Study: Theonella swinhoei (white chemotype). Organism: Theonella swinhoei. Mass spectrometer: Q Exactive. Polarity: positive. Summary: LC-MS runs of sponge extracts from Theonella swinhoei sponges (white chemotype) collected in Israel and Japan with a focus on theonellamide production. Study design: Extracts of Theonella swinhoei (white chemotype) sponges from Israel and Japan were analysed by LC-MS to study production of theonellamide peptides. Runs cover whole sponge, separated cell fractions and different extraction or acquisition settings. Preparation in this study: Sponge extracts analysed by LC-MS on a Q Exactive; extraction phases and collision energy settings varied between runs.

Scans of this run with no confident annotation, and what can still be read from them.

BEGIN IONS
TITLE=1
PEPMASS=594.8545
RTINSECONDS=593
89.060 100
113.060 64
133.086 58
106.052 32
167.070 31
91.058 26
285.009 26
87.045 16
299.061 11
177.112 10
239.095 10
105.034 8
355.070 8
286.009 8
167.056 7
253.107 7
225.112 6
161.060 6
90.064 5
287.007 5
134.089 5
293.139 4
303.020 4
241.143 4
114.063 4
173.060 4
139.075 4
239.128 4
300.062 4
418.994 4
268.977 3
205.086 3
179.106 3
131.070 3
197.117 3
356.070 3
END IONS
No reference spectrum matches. No confident formula. Low-mass fragments fit 113.060 C6H9O2+, 89.060 C4H9O2+, 87.045 C4H7O2+. Possible markers: 89.060 (polyethylene glycol unit).

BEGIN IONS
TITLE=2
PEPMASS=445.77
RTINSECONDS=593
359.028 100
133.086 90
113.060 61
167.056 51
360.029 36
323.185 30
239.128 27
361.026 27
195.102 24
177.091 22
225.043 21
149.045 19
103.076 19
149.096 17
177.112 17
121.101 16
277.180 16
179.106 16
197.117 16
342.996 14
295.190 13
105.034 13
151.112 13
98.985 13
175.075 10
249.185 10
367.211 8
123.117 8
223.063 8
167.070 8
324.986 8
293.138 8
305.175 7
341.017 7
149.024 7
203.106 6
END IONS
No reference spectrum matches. No confident formula. Low-mass fragments fit 123.117 C9H15+, 121.101 C9H13+, 113.060 C6H9O2+, 103.076 C5H11O2+.

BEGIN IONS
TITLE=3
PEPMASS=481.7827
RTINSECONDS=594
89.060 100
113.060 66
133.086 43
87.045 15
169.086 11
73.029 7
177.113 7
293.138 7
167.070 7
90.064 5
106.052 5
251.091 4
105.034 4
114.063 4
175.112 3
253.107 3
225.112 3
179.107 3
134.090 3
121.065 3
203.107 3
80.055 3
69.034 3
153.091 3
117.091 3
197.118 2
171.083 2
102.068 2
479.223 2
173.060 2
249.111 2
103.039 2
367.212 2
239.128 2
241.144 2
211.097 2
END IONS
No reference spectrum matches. No confident formula. Low-mass fragments fit 113.060 C6H9O2+, 89.060 C4H9O2+, 87.045 C4H7O2+, 73.029 C3H5O2+. Possible markers: 89.060 (polyethylene glycol unit).
